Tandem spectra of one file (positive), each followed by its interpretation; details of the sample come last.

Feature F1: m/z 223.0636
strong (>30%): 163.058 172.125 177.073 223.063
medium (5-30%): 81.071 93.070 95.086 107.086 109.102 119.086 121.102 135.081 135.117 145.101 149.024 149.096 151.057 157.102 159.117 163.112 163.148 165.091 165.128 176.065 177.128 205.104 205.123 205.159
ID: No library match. No formula scored well. Low-mass fragments fit 135.081 C9H11O+, 119.086 C9H11+, 107.086 C8H11+, 95.086 C7H11+, 93.070 C7H9+. Observed at 8.0 min.

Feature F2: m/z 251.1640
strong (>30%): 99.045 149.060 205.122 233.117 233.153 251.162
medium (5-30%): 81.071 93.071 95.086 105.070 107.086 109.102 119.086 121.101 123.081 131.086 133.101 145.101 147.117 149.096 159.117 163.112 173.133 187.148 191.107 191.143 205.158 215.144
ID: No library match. No formula scored well. Losses from the precursor: H2O to 233.153, CH2O2 to 205.158, C2H6O to 205.122, C2H4O2 to 191.143. Low-mass fragments fit 173.133 C13H17+, 163.112 C11H15O+, 159.117 C12H15+, 149.096 C10H13O+, 147.117 C11H15+, 145.101 C11H13+, 133.101 C10H13+, 131.086 C10H11+, 123.081 C8H11O+, 121.101 C9H13+, 119.086 C9H11+, 109.102 C8H13+, 107.086 C8H11+, 105.070 C8H9+, 99.045 C5H7O2+, 95.086 C7H11+, 93.071 C7H9+. Observed at 8.0 min.

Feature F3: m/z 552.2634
strong (>30%): 87.045 [C4H7O2+] 155.070 [C8H11O3+]
medium (5-30%): 105.055 [C4H9O3+] 173.081 [C8H13O4+] 191.092 [C8H15O5+] 241.107 [C12H17O5+] 259.117 [C12H19O6+] 277.128 [C12H21O7+] 345.155 [C16H25O8+] 363.165 [C16H27O9+]
weak (<5%): 81.071 83.086 95.050 107.086 109.065 109.102 113.061 114.116 119.086 131.085 133.101 135.081 149.096 159.080 173.095 192.138 279.348 481.260
ID: [M+NH4]+ of C24H38O13, probably CC(O)CC(=O)OC(C)CC(=O)OC(C)CC(=O)OC(C)CC(=O)OC(C)CC(=O)OC(C)CC(=O)O. Confidence 0.75. Observed at 8.0 min.
Candidates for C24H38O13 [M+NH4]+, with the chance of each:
- CC(O)CC(=O)OC(C)CC(=O)OC(C)CC(=O)OC(C)CC(=O)OC(C)CC(=O)OC(C)CC(=O)O (0.75)
- not listed (0.25)

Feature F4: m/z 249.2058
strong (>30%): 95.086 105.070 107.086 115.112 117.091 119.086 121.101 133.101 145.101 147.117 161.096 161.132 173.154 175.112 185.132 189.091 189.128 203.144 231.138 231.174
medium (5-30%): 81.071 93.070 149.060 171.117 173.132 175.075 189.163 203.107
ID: Likely formula C13H28O4 ([M+H]+, ion C13H29O4+). Observed at 8.0 min.

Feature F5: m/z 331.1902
strong (>30%): 81.071 [C6H9+] 93.070 [C7H9+] 95.086 [C7H11+] 105.070 [C8H9+] 107.086 [C8H11+] 119.086 [C9H11+] 121.101 [C9H13+] 133.101 [C10H13+] 277.214 285.185 [C19H25O2+ (CH2O2 lost)] 295.226 313.180 [C20H25O3+ (H2O lost)] 331.190 [C20H27O4+ (precursor)]
medium (5-30%): 79.055 [C6H7+] 95.049 [C6H7O+] 97.065 [C6H9O+] 109.102 [C8H13+] 123.081 [C8H11O+] 135.080 [C9H11O+] 139.112 [C9H15O+] 145.101 [C11H13+] 147.117 [C11H15+] 157.101 [C12H13+] 159.117 [C12H15+] 171.117 [C13H15+] 267.174 [C19H23O+ (CH2O2 + H2O lost)] 295.172 313.143
ID: Composition C20H27O4+; not identified further. Confidence 1.00. Observed at 8.0 min.

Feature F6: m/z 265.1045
strong (>30%): 265.104 [C12H18NaO5+ (precursor)]
medium (5-30%): 81.070 [C6H9+] 93.070 [C7H9+] 95.086 [C7H11+] 105.070 [C8H9+] 107.086 [C8H11+] 109.065 [C7H9O+] 109.102 [C8H13+] 119.086 [C9H11+] 121.102 [C9H13+] 123.081 [C8H11O+] 131.086 [C10H11+] 133.101 [C10H13+] 135.080 [C9H11O+] 137.096 [C9H13O+] 145.101 [C11H13+] 147.117 [C11H15+] 149.096 [C10H13O+] 159.117 173.133 191.106 [C12H15O2+ (H3NaO3 lost)] 201.127 205.122 205.159 219.138 229.123 247.133 247.169
ID: Best ion formula, uncertain: C12H18NaO5+. Confidence 0.55. Observed at 8.1 min.

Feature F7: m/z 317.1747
strong (>30%): 95.086 [C7H11+] 107.086 [C8H11+] 133.101 [C10H13+] 271.170 [C18H23O2+ (CH2O2 lost)] 299.165 [C19H23O3+ (H2O lost)] 299.201 317.174 [C19H25O4+ (precursor)]
medium (5-30%): 81.071 [C6H9+] 93.070 [C7H9+] 105.071 [C8H9+] 109.102 [C8H13+] 119.086 [C9H11+] 121.102 [C9H13+] 131.086 [C10H11+] 145.101 [C11H13+] 147.117 [C11H15+] 157.101 [C12H13+] 159.117 [C12H15+] 161.096 [C11H13O+] 169.101 [C13H13+] 171.116 [C13H15+] 185.132 [C14H17+] 197.133 [C15H17+] 211.148 [C16H19+] 215.143 [C15H19O+] 253.159 [C18H21O+ (CH2O2 + H2O lost)] 257.153 281.155 [C19H21O2+ (2 H2O lost)]
ID: Composition C19H25O4+; not identified further. Confidence 1.00. Observed at 8.1 min.

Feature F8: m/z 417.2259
strong (>30%): 402.964 417.229 [C24H33O6+ (precursor)]
medium (5-30%): 81.070 [C6H9+] 93.071 [C7H9+] 95.086 [C7H11+] 105.070 [C8H9+] 107.086 [C8H11+] 109.065 [C7H9O+] 119.086 [C9H11+] 123.081 [C8H11O+] 133.101 [C10H13+] 137.096 [C9H13O+] 145.101 [C11H13+] 147.117 [C11H15+] 159.117 [C12H15+] 171.117 [C13H15+] 177.089 231.138 [C15H19O2+] 315.155 357.206 399.175 400.984
weak (<5%): 85.065 [C5H9O+] 95.050 [C6H7O+] 183.117 [C14H15+] 187.112 [C13H15O+] 211.149 [C16H19+] 381.226
ID: Best ion formula, uncertain: C24H33O6+. A better scan would help confirm this. Confidence 0.75. Observed at 8.2 min.

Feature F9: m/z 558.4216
strong (>30%): 117.091 [C6H13O2+] 175.133 [C9H19O3+]
medium (5-30%): 115.076 [C6H11O2+] 233.175 [C12H25O4+]
weak (<5%): 81.071 87.045 89.060 95.086 97.065 99.081 [C6H11O+] 101.097 121.102 123.081 133.101 135.101 147.080 159.138 173.117 185.092 251.186 291.216 309.226 447.345 541.394
ID: Tentatively PPG (9), CC(O)COC(C)COC(C)COC(C)COC(C)COC(C)COC(C)COC(C)COC(C)CO (C27H56O10, [M+NH4]+). Likely class: Organooxygen compounds. Confidence 0.67. Observed at 8.3 min.
Candidates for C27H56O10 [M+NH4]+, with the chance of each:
- PPG (9), CC(O)COC(C)COC(C)COC(C)COC(C)COC(C)COC(C)COC(C)COC(C)CO (0.67)
- not listed (0.33)

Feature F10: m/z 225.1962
strong (>30%): 100.113 [C6H14N+] 225.196 [C13H25N2O+ (precursor)]
medium (5-30%): 83.086 [C6H11+] 143.118 [C7H15N2O+ (C6H10 lost)]
weak (<5%): 81.071 [C6H9+] 91.055 93.070 95.086 [C7H11+] 105.070 [C8H9+] 107.086 [C8H11+] 109.065 109.102 [C8H13+] 111.081 119.086 [C9H11+] 121.065 121.101 [C9H13+] 123.081 133.101 [C10H13+ (C3H12N2O lost)] 147.044 147.117 [C11H15+ (C2H10N2O lost)] 149.060 149.096 161.133 [C12H17+ (CH8N2O lost)] 165.091 165.128 179.143 207.080 207.138
ID: Tentatively Dicyclohexylurea, O=C(NC1CCCCC1)NC1CCCCC1 (C13H24N2O, [M+H]+). Confidence 0.70. Observed at 8.3 min.
Candidates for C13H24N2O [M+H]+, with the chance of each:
- Dicyclohexylurea, O=C(NC1CCCCC1)NC1CCCCC1 (0.70)
- not listed (0.30)

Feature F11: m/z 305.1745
strong (>30%): 129.018 [C5H5O4+] 228.196 287.164 [C18H23O3+ (H2O lost)] 305.174 [C18H25O4+ (precursor)]
medium (5-30%): 81.070 [C6H9+] 93.071 [C7H9+] 95.086 [C7H11+] 105.070 [C8H9+] 107.086 [C8H11+] 109.102 [C8H13+] 119.086 [C9H11+] 121.101 [C9H13+] 133.101 [C10H13+] 135.081 [C9H11O+] 145.102 [C11H13+] 157.101 [C12H13+] 159.117 [C12H15+] 161.132 [C12H17+] 171.117 [C13H15+] 173.133 [C13H17+] 185.082 [C9H13O4+] 196.170 199.148 [C15H19+] 241.159 [C17H21O+ (CH2O2 + H2O lost)] 245.154 [C16H21O2+ (C2H4O2 lost)] 259.170 [C17H23O2+ (CH2O2 lost)] 269.153 287.201
ID: Composition C18H25O4+; not identified further. Confidence 1.00. Observed at 8.4 min.

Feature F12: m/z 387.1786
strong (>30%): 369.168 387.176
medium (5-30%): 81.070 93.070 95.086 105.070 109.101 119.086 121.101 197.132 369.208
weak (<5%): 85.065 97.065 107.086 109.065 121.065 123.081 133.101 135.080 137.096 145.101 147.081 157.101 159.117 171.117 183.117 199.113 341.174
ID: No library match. Candidate ion formulas, none certain: C17H32KO7+ 0.21. Low-mass fragments fit 159.117 C12H15+, 157.101 C12H13+, 147.081 C10H11O+, 137.096 C9H13O+, 135.080 C9H11O+, 123.081 C8H11O+, 121.101 C9H13+, 119.086 C9H11+, 109.101 C8H13+, 109.065 C7H9O+, 107.086 C8H11+, 105.070 C8H9+, 97.065 C6H9O+, 95.086 C7H11+, 93.070 C7H9+, 85.065 C5H9O+, 81.070 C6H9+. Observed at 8.4 min.

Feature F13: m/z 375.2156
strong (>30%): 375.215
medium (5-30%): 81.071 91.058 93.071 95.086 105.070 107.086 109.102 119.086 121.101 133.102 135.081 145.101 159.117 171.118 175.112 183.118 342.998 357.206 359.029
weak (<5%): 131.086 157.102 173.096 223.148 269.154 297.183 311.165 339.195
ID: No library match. No formula scored well. Losses from the precursor: H2O to 357.206, 2 H2O to 339.195. Low-mass fragments fit 171.118 C13H15+, 159.117 C12H15+, 157.102 C12H13+, 145.101 C11H13+, 135.081 C9H11O+, 133.102 C10H13+, 131.086 C10H11+, 121.101 C9H13+, 119.086 C9H11+, 109.102 C8H13+, 107.086 C8H11+, 105.070 C8H9+, 95.086 C7H11+, 93.071 C7H9+. Observed at 8.4 min.

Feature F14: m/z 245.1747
strong (>30%): 81.070 [C6H9+] 83.086 [C6H11+] 95.086 [C7H11+] 97.102 [C7H13+] 107.086 [C8H11+] 121.101 [C9H13+] 131.086 [C10H11+] 163.148 [C12H19+ (CH6O4 lost)] 173.133 [C13H17+ (H8O4 lost)] 181.159 [C12H21O+ (CH2O2 + H2O lost)] 203.107 245.175 [C13H25O4+ (precursor)]
medium (5-30%): 79.055 [C6H7+] 93.070 [C7H9+] 97.065 [C6H9O+] 109.102 [C8H13+] 111.081 [C7H11O+] 125.096 [C8H13O+] 143.086 [C11H11+] 145.101 [C11H13+] 157.101 [C12H13+ (CH12O4 lost)] 159.117 [C12H15+ (CH10O4 lost)] 185.097 185.133 199.149 213.168 227.107 227.143
ID: [M+H]+ of C13H24O4; a weak lead is Brassylic acid, O=C(O)CCCCCCCCCCCC(=O)O or something close to it. Likely class: Fatty Acyls. Confidence 0.59. Observed at 8.5 min.
Candidates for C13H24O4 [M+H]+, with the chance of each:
- Brassylic acid, O=C(O)CCCCCCCCCCCC(=O)O (0.59)
- not listed (0.41)

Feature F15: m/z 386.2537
strong (>30%): 87.045 [C4H7O2+] 121.065 [C8H9O+] 177.127 [C12H17O+ (*Cc1cc(C)c(O)c(C(C)(C)C)c1)] 207.102 [C12H15O3+]
medium (5-30%): 163.075 [C10H11O2+] 263.164 313.164
weak (<5%): 89.060 99.045 119.086 121.102 133.086 161.096 219.138
ID: [M+NH4]+ of C20H32O6, probably Cc1cc(CCC(=O)OCCOCCOCCO)cc(C(C)(C)C)c1O. Likely class: Benzene and substituted derivatives. Confidence 0.80. Observed at 8.5 min.
Candidates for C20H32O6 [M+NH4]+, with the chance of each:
- Cc1cc(CCC(=O)OCCOCCOCCO)cc(C(C)(C)C)c1O (0.80)
- not listed (0.20)

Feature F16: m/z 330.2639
strong (>30%): 95.050 [C6H7O+] 127.076 [C7H11O2+]
medium (5-30%): 81.070 [C6H9+] 85.029 [C4H5O2+] 93.070 [C7H9+] 95.086 [C7H11+] 107.086 [C8H11+] 119.086 [C9H11+] 121.101 [C9H13+] 161.132 [C12H17+] 185.133 203.143 221.154 253.180 [C15H25O3+ (C3H11NO lost)]
weak (<5%): 85.065 91.055 [C7H7+] 105.070 [C8H9+] 109.102 [C8H13+] 133.101 [C10H13+] 135.081 145.102 [C11H13+] 147.081 [C10H11O+] 157.102 159.117 163.112 259.170 277.181 289.139
ID: Likely formula C18H32O4 ([M+NH4]+, ion C18H36NO4+). Confidence 0.89. Observed at 8.7 min.

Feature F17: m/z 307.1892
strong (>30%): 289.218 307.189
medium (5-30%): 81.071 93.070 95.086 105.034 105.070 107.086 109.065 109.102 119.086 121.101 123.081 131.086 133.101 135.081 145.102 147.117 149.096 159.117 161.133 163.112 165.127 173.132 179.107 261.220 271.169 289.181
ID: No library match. No formula scored well. Losses from the precursor: H2O to 289.181, 2 H2O to 271.169, C6H10O4 to 161.133. Low-mass fragments fit 173.132 C13H17+, 163.112 C11H15O+, 161.133 C12H17+, 159.117 C12H15+, 149.096 C10H13O+, 147.117 C11H15+, 145.102 C11H13+, 135.081 C9H11O+, 133.101 C10H13+, 131.086 C10H11+, 123.081 C8H11O+, 121.101 C9H13+, 119.086 C9H11+, 109.102 C8H13+, 109.065 C7H9O+, 107.086 C8H11+, 105.070 C8H9+, 95.086 C7H11+, 93.070 C7H9+. Observed at 8.8 min.

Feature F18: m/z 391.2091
strong (>30%): 391.209 [C20H32NaO6+ (precursor)]
medium (5-30%): 149.023 [C8H5O3+] 374.190
weak (<5%): 81.071 [C6H9+] 83.050 [C5H7O+] 93.070 [C7H9+] 95.050 [C6H7O+] 95.086 [C7H11+] 101.060 [C5H9O2+] 107.086 [C8H11+] 109.102 [C8H13+] 111.044 [C6H7O2+] 112.048 119.086 [C9H11+] 121.101 [C9H13+] 123.081 [C8H11O+] 131.086 [C10H11+] 133.101 [C10H13+] 155.070 [C8H11O3+] 157.102 [C12H13+] 167.034 [C8H7O4+] 171.117 [C13H15+] 173.082 [C8H13O4+] 174.085 187.096 [C9H15O4+] 188.100 355.191 373.199 [C20H30NaO5+ (H2O lost)]
ID: Best ion formula, uncertain: C20H32NaO6+. Confidence 0.83. Observed at 8.9 min.

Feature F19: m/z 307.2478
strong (>30%): 95.086 [C7H11+] 115.112 [C7H15O+] 117.091 [C6H13O2+] 173.154 [C10H21O2+] 289.224
medium (5-30%): 81.070 [C6H9+] 93.071 [C7H9+] 95.050 [C6H7O+] 105.070 [C8H9+] 107.086 [C8H11+] 109.065 [C7H9O+] 109.102 [C8H13+] 119.086 [C9H11+] 121.101 [C9H13+] 123.081 [C8H11O+] 131.085 [C10H11+] 133.101 [C10H13+] 137.096 [C9H13O+] 145.101 [C11H13+] 147.117 [C11H15+] 149.096 [C10H13O+] 159.116 [C12H15+] 179.106 247.170 261.185 261.233 271.170 289.180
ID: Likely formula C16H34O5 ([M+H]+, ion C16H35O5+). A better scan would help confirm this. Confidence 0.86. Observed at 8.9 min.
Candidates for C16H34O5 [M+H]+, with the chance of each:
- CCCCOCC(C)OCC(C)OCC(C)OCC(C)O (0.19)
- 2-[2-[2-(2-butoxypropoxy)propoxy]propoxy]propan-1-ol, CCCCOC(C)COC(C)COC(C)COC(C)CO (0.06)
- not listed (0.75)

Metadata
Source given for the study: environmental samples
Acquired on: Q Exactive
Preparation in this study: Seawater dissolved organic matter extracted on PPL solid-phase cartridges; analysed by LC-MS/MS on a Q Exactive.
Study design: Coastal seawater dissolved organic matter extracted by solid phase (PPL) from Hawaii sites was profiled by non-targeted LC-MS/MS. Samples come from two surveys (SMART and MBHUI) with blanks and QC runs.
Sample metadata: setting: coastal survey (MBHUI); extract: PPL solid phase extraction; material: seawater dissolved organic matter (PPL extract)
Project: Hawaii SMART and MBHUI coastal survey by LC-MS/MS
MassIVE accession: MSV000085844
